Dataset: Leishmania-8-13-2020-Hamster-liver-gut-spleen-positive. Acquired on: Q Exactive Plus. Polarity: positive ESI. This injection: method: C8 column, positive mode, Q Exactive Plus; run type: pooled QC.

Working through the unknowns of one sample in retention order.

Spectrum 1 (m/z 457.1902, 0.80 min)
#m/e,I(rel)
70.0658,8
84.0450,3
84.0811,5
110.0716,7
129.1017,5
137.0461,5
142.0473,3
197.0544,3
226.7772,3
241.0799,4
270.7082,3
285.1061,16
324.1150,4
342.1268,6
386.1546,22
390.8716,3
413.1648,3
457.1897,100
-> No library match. No confident formula. Fragments with one fitting formula: 110.0716 C5H8N3+, 84.0811 C5H10N+, 84.0450 C4H6NO+, 70.0658 C4H8N+. Commonly read as 110.0716 (histidine immonium), 84.0811 (lysine or pipecolate immonium), 70.0658 (proline immonium), though other structures fit.

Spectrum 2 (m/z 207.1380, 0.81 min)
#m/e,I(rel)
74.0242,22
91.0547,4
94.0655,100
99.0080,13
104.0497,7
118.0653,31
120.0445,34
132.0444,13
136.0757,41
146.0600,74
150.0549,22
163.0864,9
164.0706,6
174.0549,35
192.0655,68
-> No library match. No confident formula.

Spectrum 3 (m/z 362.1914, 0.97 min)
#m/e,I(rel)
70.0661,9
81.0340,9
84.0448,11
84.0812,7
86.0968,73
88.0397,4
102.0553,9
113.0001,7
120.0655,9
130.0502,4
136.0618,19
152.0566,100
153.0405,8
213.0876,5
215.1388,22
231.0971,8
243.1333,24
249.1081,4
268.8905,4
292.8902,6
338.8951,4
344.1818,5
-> Tentatively Ile-Glu-Thr, CCC(C)C(N)C(=O)NC(CCC(=O)O)C(=O)NC(C(=O)O)C(C)O or a related isomer (C15H27N3O7, [M+H]+). Class: Polypeptides.
Candidates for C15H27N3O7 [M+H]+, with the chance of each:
  Ile-Glu-Thr, CCC(C)C(N)C(=O)NC(CCC(=O)O)C(=O)NC(C(=O)O)C(C)O: 42%
  Leu-Glu-Thr, CC(C)CC(N)C(=O)NC(CCC(=O)O)C(=O)NC(C(=O)O)C(C)O: 7%
  something else: 51%
Fragment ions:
  344.1818 C15H26N3O6+ (H2O lost)
  243.1333 C11H19N2O4+ (C4H9NO3 lost)
  231.0971 C9H15N2O5+ (C6H13NO2 lost)
  215.1388 C10H19N2O3+ (C5H9NO4 lost)
  213.0876 C9H13N2O4+ (C6H15NO3 lost)
  153.0405 C4H9O6+
  152.0566 C4H10NO5+
  136.0618 C4H10NO4+
  130.0502 C5H8NO3+
  120.0655 C4H10NO3+
  102.0553 C4H8NO2+
  86.0968 C5H12N+
  84.0812 C5H10N+
  84.0448 C4H6NO+
  81.0340 C5H5O+
  70.0661 C4H8N+

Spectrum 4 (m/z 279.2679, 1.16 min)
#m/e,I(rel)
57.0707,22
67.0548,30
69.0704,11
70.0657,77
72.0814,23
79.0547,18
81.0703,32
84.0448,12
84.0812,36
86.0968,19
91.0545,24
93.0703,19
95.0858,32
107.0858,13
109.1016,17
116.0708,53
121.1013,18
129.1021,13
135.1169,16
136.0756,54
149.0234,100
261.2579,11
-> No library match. No confident formula. Mass differences fit H2O to 261.2579. Fragments with one fitting formula: 135.1169 C10H15+, 121.1013 C9H13+, 109.1016 C8H13+, 107.0858 C8H11+, 95.0858 C7H11+, 93.0703 C7H9+, 81.0703 C6H9+, 79.0547 C6H7+, 72.0814 C4H10N+, 70.0657 C4H8N+, 69.0704 C5H9+, 67.0548 C5H7+, 57.0707 C4H9+. Commonly read as 70.0657 (proline immonium), though other structures fit.

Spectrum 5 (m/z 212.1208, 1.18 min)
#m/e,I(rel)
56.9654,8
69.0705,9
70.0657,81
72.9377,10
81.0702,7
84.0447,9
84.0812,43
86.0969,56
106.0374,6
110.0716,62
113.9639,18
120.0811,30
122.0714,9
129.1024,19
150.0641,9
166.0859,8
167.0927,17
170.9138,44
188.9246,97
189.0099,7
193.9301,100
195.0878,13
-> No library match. No confident formula. Fragments with one fitting formula: 122.0714 C6H8N3+, 120.0811 C8H10N+, 110.0716 C5H8N3+, 86.0969 C5H12N+, 84.0812 C5H10N+, 81.0702 C6H9+, 70.0657 C4H8N+, 69.0705 C5H9+. Commonly read as 120.0811 (phenylalanine immonium), 110.0716 (histidine immonium), 86.0969 (leucine or isoleucine immonium), though other structures fit.

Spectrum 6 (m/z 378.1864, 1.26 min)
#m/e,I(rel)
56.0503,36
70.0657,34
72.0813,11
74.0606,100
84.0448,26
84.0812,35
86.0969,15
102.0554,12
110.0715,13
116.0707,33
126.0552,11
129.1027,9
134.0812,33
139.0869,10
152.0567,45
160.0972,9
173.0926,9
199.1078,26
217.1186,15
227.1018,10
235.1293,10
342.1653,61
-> Ion C15H28N3O8+, likely [M+H]+ of C15H27N3O8; structure open. Class: Carboxylic acids and derivatives.
Fragment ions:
  342.1653 C15H24N3O6+ (2 H2O lost)
  235.1293 C9H19N2O5+ (C6H9NO3 lost)
  217.1186 C9H17N2O4+ (C6H11NO4 lost)
  199.1078 C9H15N2O3+ (C6H13NO5 lost)
  173.0926 C7H13N2O3+
  160.0972 C7H14NO3+
  152.0567 C4H10NO5+
  139.0869 C7H11N2O+
  134.0812 C5H12NO3+
  129.1027 C6H13N2O+
  126.0552 C6H8NO2+
  116.0707 C5H10NO2+
  110.0715 C5H8N3+
  102.0554 C4H8NO2+
  86.0969 C5H12N+
  84.0812 C5H10N+
  84.0448 C4H6NO+
  74.0606 C3H8NO+
  72.0813 C4H10N+
  70.0657 C4H8N+
  56.0503 C3H6N+

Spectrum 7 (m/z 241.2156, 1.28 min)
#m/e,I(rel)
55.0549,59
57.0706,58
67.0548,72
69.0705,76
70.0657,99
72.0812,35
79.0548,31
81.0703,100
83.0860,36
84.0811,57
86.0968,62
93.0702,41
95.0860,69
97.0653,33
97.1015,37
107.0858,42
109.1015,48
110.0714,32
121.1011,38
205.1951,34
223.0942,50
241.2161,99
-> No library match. No confident formula. Mass differences fit 2 H2O to 205.1951. Fragments with one fitting formula: 110.0714 C5H8N3+, 109.1015 C8H13+, 97.1015 C7H13+, 97.0653 C6H9O+, 95.0860 C7H11+, 83.0860 C6H11+, 81.0703 C6H9+, 69.0705 C5H9+, 67.0548 C5H7+, 57.0706 C4H9+, 55.0549 C4H7+. Commonly read as 110.0714 (histidine immonium), though other structures fit.

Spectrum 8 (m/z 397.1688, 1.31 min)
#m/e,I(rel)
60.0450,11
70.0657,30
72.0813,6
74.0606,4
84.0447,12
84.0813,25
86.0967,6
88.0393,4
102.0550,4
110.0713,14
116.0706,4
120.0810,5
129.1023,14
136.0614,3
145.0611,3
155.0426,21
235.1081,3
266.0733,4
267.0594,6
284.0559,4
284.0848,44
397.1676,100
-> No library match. No confident formula. Fragments with one fitting formula: 145.0611 C5H9N2O3+, 120.0810 C8H10N+, 116.0706 C5H10NO2+, 110.0713 C5H8N3+, 102.0550 C4H8NO2+, 88.0393 C3H6NO2+, 86.0967 C5H12N+, 84.0813 C5H10N+, 84.0447 C4H6NO+, 74.0606 C3H8NO+, 72.0813 C4H10N+, 70.0657 C4H8N+, 60.0450 C2H6NO+. Commonly read as 110.0713 (histidine immonium), 84.0813 (lysine or pipecolate immonium), 84.0447 (glutamate or glutamine fragment), though other structures fit.

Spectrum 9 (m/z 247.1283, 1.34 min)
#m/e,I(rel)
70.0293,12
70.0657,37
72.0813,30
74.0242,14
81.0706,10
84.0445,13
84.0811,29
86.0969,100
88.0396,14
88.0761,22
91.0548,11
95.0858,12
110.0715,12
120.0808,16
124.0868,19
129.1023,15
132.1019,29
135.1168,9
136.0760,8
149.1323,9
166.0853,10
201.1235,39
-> Ion C10H19N2O5+, likely [M+H]+ of C10H18N2O5; structure open. Class: Carboxylic acids and derivatives.
Candidates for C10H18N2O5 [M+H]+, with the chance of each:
  Asp-Ile, CCC(C)C(NC(=O)C(N)CC(=O)O)C(=O)O: 30%
  aspartylleucine, CC(C)CC(NC(=O)C(N)CC(=O)O)C(=O)O: 18%
  something else: 52%
Fragment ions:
  201.1235 C9H17N2O3+ (CH2O2 lost)
  136.0760 C8H10NO+ (C2H9NO4 lost)
  132.1019 C6H14NO2+ (C4H5NO3 lost)
  129.1023 C6H13N2O+ (C4H6O4 lost)
  120.0808 C8H10N+ (C2H9NO5 lost)
  95.0858 C7H11+ (C3H8N2O5 lost)
  91.0548 C7H7+ (C3H12N2O5 lost)
  88.0761 C4H10NO+ (C6H9NO4 lost)
  88.0396 C3H6NO2+ (C7H13NO3 lost)
  86.0969 C5H12N+ (C5H7NO5 lost)
  84.0811 C5H10N+ (C5H9NO5 lost)
  84.0445 C4H6NO+ (C6H13NO4 lost)
  81.0706 C6H9+ (C4H10N2O5 lost)
  74.0242 C2H4NO2+ (C8H15NO3 lost)
  72.0813 C4H10N+ (C6H9NO5 lost)
  70.0657 C4H8N+ (C6H11NO5 lost)
  70.0293 C3H4NO+ (C7H15NO4 lost)

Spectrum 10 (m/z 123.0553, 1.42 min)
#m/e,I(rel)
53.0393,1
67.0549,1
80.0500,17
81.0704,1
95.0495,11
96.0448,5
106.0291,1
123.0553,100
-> [M+H]+ of C6H6N2O; best candidate, uncertain: Nicotinamide, NC(=O)c1cccnc1. Class: Pyridines and derivatives.
Candidates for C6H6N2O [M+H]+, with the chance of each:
  Nicotinamide, NC(=O)c1cccnc1: 62%
  something else: 38%
Fragment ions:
  123.0553 C6H7N2O+ (precursor)
  106.0291 C6H4NO+ (NH3 lost)
  96.0448 C5H6NO+ (HCN lost)
  80.0500 C5H6N+ (HNCO lost)
  67.0549 C5H7+ (CN2O lost)
  53.0393 C4H5+ (C2H2N2O lost)

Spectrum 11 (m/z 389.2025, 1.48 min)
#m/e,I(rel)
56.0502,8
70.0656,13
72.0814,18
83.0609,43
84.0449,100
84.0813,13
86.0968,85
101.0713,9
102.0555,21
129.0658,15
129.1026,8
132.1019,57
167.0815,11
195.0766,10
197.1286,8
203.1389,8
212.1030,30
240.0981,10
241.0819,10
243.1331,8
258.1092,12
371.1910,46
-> Tentatively Gln-Glu-Leu, CC(C)CC(NC(=O)C(CCC(=O)O)NC(=O)C(N)CCC(N)=O)C(=O)O or a related isomer (C16H28N4O7, [M+H]+).
Candidates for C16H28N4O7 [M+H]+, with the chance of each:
  Gln-Glu-Leu, CC(C)CC(NC(=O)C(CCC(=O)O)NC(=O)C(N)CCC(N)=O)C(=O)O: 34%
  Gln-Glu-Ile, CCC(C)C(NC(=O)C(CCC(=O)O)NC(=O)C(N)CCC(N)=O)C(=O)O: 9%
  Glu-Gln-Leu, CC(C)CC(NC(=O)C(CCC(N)=O)NC(=O)C(N)CCC(=O)O)C(=O)O: 8%
  something else: 49%
Fragment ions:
  258.1092 C10H16N3O5+ (C6H13NO2 lost)
  241.0819 C10H13N2O5+ (C6H16N2O2 lost)
  240.0981 C10H14N3O4+ (C6H15NO3 lost)
  212.1030 C9H14N3O3+ (C7H15NO4 lost)
  203.1389 C9H19N2O3+ (C7H10N2O4 lost)
  197.1286 C10H17N2O2+ (C6H12N2O5 lost)
  195.0766 C9H11N2O3+ (C7H18N2O4 lost)
  167.0815 C8H11N2O2+
  132.1019 C6H14NO2+
  129.1026 C6H13N2O+
  129.0658 C5H9N2O2+
  102.0555 C4H8NO2+
  101.0713 C4H9N2O+
  86.0968 C5H12N+
  84.0813 C5H10N+
  84.0449 C4H6NO+
  83.0609 C4H7N2+
  72.0814 C4H10N+
  70.0656 C4H8N+
  56.0502 C3H6N+

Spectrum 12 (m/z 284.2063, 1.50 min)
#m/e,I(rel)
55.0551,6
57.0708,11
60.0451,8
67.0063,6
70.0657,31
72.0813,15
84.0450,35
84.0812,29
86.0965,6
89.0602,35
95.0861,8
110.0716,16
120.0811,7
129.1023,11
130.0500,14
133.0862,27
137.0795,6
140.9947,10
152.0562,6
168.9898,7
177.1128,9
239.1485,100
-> Best ion formula, uncertain: C12H30NO6+. A better scan would help confirm this.
Fragment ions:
  239.1485 C10H23O6+ (C2H7N lost)
  152.0562 C4H10NO5+ (C8H20O lost)
  133.0862 C6H13O3+ (C6H17NO3 lost)
  95.0861 C7H11+ (C5H19NO6 lost)
  89.0602 C4H9O2+ (C8H21NO4 lost)
  57.0708 C4H9+
  55.0551 C4H7+

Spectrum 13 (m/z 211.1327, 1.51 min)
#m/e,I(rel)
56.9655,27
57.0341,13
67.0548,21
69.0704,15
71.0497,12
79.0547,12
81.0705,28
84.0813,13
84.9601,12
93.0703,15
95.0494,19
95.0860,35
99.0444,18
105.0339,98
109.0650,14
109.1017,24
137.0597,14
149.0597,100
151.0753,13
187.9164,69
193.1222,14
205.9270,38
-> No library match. No confident formula. Mass differences fit H2O to 193.1222. Fragments with one fitting formula: 109.1017 C8H13+, 99.0444 C5H7O2+, 95.0860 C7H11+, 93.0703 C7H9+, 81.0705 C6H9+, 79.0547 C6H7+, 71.0497 C4H7O+, 69.0704 C5H9+, 67.0548 C5H7+, 57.0341 C3H5O+.

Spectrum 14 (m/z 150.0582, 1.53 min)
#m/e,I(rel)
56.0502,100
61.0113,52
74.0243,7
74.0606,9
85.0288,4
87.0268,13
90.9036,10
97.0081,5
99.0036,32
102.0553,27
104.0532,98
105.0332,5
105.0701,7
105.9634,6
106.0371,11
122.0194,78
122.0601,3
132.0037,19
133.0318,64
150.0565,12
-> Likely Methionine, CSCCC(N)C(=O)O (C5H11NO2S, [M+H]+). Class: Carboxylic acids and derivatives.
Candidates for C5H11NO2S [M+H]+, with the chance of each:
  Methionine, CSCCC(N)C(=O)O: 75%
  something else: 25%
Fragment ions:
  133.0318 C5H9O2S+ (NH3 lost)
  104.0532 C4H10NS+ (CH2O2 lost)
  102.0553 C4H8NO2+ (CH4S lost)
  87.0268 C4H7S+ (CH5NO2 lost)
  85.0288 C4H5O2+ (CH7NS lost)
  74.0606 C3H8NO+ (C2H4OS lost)
  74.0243 C2H4NO2+ (C3H8S lost)
  61.0113 C2H5S+ (C3H7NO2 lost)
  56.0502 C3H6N+ (C2H6O2S lost)

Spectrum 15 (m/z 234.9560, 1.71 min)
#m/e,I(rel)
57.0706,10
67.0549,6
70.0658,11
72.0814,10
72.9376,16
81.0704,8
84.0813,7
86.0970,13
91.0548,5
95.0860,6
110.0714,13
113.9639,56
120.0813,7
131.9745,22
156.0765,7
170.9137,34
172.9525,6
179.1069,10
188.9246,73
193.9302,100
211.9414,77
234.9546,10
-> Reads as inorganic or metal-containing ion.
